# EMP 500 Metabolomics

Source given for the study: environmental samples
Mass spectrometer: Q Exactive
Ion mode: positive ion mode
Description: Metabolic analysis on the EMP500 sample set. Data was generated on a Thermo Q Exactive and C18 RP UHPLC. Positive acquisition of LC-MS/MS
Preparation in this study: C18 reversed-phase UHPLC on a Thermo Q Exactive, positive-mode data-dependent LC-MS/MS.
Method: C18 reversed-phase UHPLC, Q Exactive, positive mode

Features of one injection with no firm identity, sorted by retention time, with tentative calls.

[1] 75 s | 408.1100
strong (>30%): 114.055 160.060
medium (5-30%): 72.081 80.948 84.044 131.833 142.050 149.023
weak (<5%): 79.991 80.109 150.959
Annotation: Candidate ion formulas, none certain: C19H22NO7S+ (74% of fragment height). Low-mass fragments fit 142.050 C6H8NO3+, 114.055 C5H8NO2+, 84.044 C4H6NO+, 72.081 C4H10N+.

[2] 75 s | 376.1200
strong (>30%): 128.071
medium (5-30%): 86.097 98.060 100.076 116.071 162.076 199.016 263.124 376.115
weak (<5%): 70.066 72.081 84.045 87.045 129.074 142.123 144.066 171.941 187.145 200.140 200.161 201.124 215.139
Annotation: Low-mass fragments fit 116.071 C5H10NO2+, 98.060 C5H8NO+, 86.097 C5H12N+.

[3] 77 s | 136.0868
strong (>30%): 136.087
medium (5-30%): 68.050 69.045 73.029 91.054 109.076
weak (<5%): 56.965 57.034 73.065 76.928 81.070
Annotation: Ion C7H10N3+, likely [M+H]+ of C7H9N3; structure open.
Peaks: m/z 136.087 C7H10N3+ (precursor) | m/z 109.076 C6H9N2+ loss of HCN | m/z 81.070 C6H9+ loss of CHN3 | m/z 69.045 C3H5N2+ loss of C4H5N | m/z 68.050 C4H6N+ loss of C3H4N2

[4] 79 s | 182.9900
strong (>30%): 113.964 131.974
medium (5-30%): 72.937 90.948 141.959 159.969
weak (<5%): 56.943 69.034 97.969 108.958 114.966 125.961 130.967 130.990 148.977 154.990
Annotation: Reads as inorganic or metal-containing ion.

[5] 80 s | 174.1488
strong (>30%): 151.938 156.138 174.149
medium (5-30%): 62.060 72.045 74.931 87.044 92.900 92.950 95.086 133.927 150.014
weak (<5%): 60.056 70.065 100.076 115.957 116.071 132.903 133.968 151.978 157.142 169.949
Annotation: Ion C9H20NO2+, likely [M+H]+ of C9H19NO2; structure open.
Peaks: m/z 174.149 C9H20NO2+ (precursor) | m/z 156.138 C9H18NO+ loss of H2O | m/z 95.086 C7H11+ loss of C2H9NO2 | m/z 87.044 C4H7O2+ loss of C5H13N | m/z 72.045 C3H6NO+ | m/z 62.060 C2H8NO+

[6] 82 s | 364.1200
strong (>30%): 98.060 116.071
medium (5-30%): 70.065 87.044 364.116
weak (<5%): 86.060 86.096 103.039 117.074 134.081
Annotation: Candidate ion formulas, none certain: C18H22NO5S+ (100% of fragment height); C12H23NNaO10+ (94% of fragment height). Top candidate: [M+H]+ of C18H21NO5S. Assuming C18H22NO5S+: peaks explained: 116.071 C5H10NO2+, 98.060 C5H8NO+, 87.044 C4H7O2+, 70.065 C4H8N+.

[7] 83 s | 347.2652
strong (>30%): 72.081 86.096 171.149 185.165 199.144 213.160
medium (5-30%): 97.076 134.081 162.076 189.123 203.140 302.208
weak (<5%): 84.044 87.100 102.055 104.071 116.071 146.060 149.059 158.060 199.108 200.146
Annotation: Tentative composition C16H35N4O4+.
Peaks: m/z 302.208 C14H28N3O4+ loss of C2H7N | m/z 213.160 C11H21N2O2+ | m/z 203.140 C9H19N2O3+ | m/z 199.144 C10H19N2O2+ | m/z 189.123 C8H17N2O3+ | m/z 185.165 C10H21N2O+ | m/z 171.149 C9H19N2O+ | m/z 162.076 C6H12NO4+ | m/z 158.060 C10H8NO+ | m/z 134.081 C5H12NO3+ | m/z 104.071 C4H10NO2+ | m/z 97.076 C5H9N2+ | m/z 86.096 C5H12N+ | m/z 72.081 C4H10N+
Ranked candidates for C16H31N3O4 [M+NH4]+: Val-Val-Ile, CCC(C)C(NC(=O)C(NC(=O)C(N)C(C)C)C(C)C)C(=O)O: 0.20 | Ile-Val-Val, CCC(C)C(N)C(=O)NC(C(=O)NC(C(=O)O)C(C)C)C(C)C: 0.05 | Val-Ile-Val, CCC(C)C(NC(=O)C(N)C(C)C)C(=O)NC(C(=O)O)C(C)C: 0.04 | not listed: 0.71

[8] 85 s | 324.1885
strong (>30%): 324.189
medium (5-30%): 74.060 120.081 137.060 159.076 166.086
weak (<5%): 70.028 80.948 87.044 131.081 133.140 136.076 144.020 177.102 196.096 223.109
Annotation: Ion C14H27N3NaO4+, likely [M+Na]+ of C14H27N3O4; structure open. Another ion of the same compound would help confirm this.
Peaks: m/z 324.189 C14H27N3NaO4+ (precursor) | m/z 223.109 C11H15N2O3+ | m/z 196.096 C10H14NO3+ | m/z 177.102 C10H13N2O+ | m/z 166.086 C9H12NO2+ | m/z 159.076 C6H11N2O3+ | m/z 137.060 C8H9O2+ | m/z 136.076 C8H10NO+ | m/z 131.081 C5H11N2O2+ | m/z 120.081 C8H10N+ | m/z 87.044 C4H7O2+ | m/z 74.060 C3H8NO+ | m/z 70.028 C3H4NO+

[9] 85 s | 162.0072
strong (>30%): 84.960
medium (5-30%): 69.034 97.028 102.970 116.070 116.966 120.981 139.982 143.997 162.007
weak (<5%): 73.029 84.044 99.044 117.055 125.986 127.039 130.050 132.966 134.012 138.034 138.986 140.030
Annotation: Reads as metal adduct ion.

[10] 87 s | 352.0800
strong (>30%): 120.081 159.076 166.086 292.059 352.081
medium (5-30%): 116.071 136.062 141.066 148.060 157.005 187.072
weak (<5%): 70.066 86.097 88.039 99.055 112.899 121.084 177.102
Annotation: Candidate ion formulas, none certain: C11H18N3O8S+ (93% of fragment height). Losses from the precursor: C2H4O2 to 292.059. Low-mass fragments fit 120.081 C8H10N+, 116.071 C5H10NO2+.

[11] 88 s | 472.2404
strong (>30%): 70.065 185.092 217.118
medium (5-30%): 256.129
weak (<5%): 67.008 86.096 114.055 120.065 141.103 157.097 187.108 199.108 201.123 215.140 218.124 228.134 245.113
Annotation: Tentative composition C20H34N5O8+. This scan alone may not settle the call.
Peaks: m/z 256.129 C11H18N3O4+ | m/z 245.113 C10H17N2O5+ | m/z 217.118 C9H17N2O4+ | m/z 185.092 C8H13N2O3+ | m/z 70.065 C4H8N+

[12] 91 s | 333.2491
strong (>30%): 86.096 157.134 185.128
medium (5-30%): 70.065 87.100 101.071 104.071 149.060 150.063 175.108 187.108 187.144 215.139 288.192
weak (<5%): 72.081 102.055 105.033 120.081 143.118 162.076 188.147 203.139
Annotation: Candidate ion formulas, none certain: C15H33N4O4+ (94% of fragment height). Low-mass fragments fit 104.071 C4H10NO2+, 101.071 C4H9N2O+, 86.096 C5H12N+, 70.065 C4H8N+.

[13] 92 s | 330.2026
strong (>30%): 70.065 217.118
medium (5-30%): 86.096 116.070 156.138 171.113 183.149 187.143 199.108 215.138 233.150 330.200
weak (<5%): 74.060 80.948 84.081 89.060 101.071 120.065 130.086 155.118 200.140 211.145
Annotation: [M+H]+ of C15H27N3O5; a weak lead is Ile-Pro-Thr, CCC(C)C(N)C(=O)N1CCCC1C(=O)NC(C(=O)O)C(C)O or something close to it.
Peaks: m/z 330.200 C15H28N3O5+ (precursor) | m/z 233.150 C10H21N2O4+ loss of C5H7NO | m/z 217.118 C9H17N2O4+ | m/z 215.138 C10H19N2O3+ | m/z 200.140 C9H18N3O2+ | m/z 199.108 C9H15N2O3+ | m/z 187.143 C9H19N2O2+ | m/z 183.149 C10H19N2O+ | m/z 171.113 C8H15N2O2+ | m/z 156.138 C9H18NO+ | m/z 120.065 C4H10NO3+ | m/z 116.070 C5H10NO2+ | m/z 101.071 C4H9N2O+ | m/z 86.096 C5H12N+ | m/z 74.060 C3H8NO+ | m/z 70.065 C4H8N+
Ranked candidates for C15H27N3O5 [M+H]+: Ile-Pro-Thr, CCC(C)C(N)C(=O)N1CCCC1C(=O)NC(C(=O)O)C(C)O: 0.57 | Leu-Pro-Thr, CC(C)CC(N)C(=O)N1CCCC1C(=O)NC(C(=O)O)C(C)O: 0.12 | not listed: 0.31

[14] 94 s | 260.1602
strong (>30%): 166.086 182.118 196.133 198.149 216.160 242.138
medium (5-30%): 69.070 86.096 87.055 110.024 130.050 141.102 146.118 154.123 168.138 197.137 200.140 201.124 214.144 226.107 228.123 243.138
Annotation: The ion is C11H22N3O4+. This scan alone may not settle the call.

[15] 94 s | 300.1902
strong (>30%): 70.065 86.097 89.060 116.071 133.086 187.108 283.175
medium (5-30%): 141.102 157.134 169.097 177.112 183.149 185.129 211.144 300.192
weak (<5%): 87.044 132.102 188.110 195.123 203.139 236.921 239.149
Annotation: [M+H]+ of C14H25N3O4; a weak lead is Leu-Ala-Pro, CC(C)CC(N)C(=O)NC(C)C(=O)N1CCCC1C(=O)O or something close to it.
Peaks: m/z 300.192 C14H26N3O4+ (precursor) | m/z 211.144 C11H19N2O2+ loss of C3H7NO2 | m/z 203.139 C9H19N2O3+ loss of C5H7NO | m/z 187.108 C8H15N2O3+ | m/z 185.129 C9H17N2O2+ | m/z 183.149 C10H19N2O+ | m/z 169.097 C8H13N2O2+ | m/z 157.134 C8H17N2O+ | m/z 141.102 C7H13N2O+ | m/z 116.071 C5H10NO2+ | m/z 86.097 C5H12N+ | m/z 70.065 C4H8N+
Ranked candidates for C14H25N3O4 [M+H]+: Leu-Ala-Pro, CC(C)CC(N)C(=O)NC(C)C(=O)N1CCCC1C(=O)O: 0.08 | Ile-Ala-Pro, CCC(C)C(N)C(=O)NC(C)C(=O)N1CCCC1C(=O)O: 0.05 | not listed: 0.87

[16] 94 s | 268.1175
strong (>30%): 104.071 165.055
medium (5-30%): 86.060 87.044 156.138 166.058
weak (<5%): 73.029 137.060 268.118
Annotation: Ion C13H18NO5+, likely [M+H]+ of C13H17NO5; structure open.
Peaks: m/z 268.118 C13H18NO5+ (precursor) | m/z 165.055 C9H9O3+ | m/z 104.071 C4H10NO2+ | m/z 87.044 C4H7O2+ | m/z 86.060 C4H8NO+

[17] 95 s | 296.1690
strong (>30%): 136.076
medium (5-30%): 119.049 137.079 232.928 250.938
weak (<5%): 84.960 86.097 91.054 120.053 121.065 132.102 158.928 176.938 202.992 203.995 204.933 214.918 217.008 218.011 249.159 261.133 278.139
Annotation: Candidate ion formulas, none certain: C12H26NO7+ (47% of fragment height).

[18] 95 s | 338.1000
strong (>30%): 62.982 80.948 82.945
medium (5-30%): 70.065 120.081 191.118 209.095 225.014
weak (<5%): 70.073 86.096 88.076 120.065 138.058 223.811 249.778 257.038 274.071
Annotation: Low-mass fragments fit 120.081 C8H10N+, 70.065 C4H8N+.

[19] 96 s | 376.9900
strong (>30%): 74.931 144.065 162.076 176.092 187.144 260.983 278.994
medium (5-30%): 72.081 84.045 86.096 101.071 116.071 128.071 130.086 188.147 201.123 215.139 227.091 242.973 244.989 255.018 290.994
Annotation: Low-mass fragments fit 144.065 C6H10NO3+, 116.071 C5H10NO2+, 101.071 C4H9N2O+, 86.096 C5H12N+, 84.045 C4H6NO+, 72.081 C4H10N+.

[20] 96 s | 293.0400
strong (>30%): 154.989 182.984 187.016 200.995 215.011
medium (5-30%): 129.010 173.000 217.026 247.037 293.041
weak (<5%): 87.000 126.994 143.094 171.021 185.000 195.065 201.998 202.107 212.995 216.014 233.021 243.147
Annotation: Candidate ion formulas, none certain: C10H14O8P+ (87% of fragment height).

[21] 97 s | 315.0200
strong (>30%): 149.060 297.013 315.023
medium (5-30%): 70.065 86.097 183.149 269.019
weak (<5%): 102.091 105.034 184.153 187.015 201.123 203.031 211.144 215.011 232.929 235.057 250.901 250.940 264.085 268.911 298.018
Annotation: Low-mass fragments fit 86.097 C5H12N+, 70.065 C4H8N+.

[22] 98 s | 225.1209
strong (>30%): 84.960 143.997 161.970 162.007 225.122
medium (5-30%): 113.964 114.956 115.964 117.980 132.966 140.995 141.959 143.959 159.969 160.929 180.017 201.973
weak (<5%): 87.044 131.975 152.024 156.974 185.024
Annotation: The ion is C9H18N2NaO3+. Another ion of the same compound would help confirm this. Much of the strong signal is not assigned to this ion.
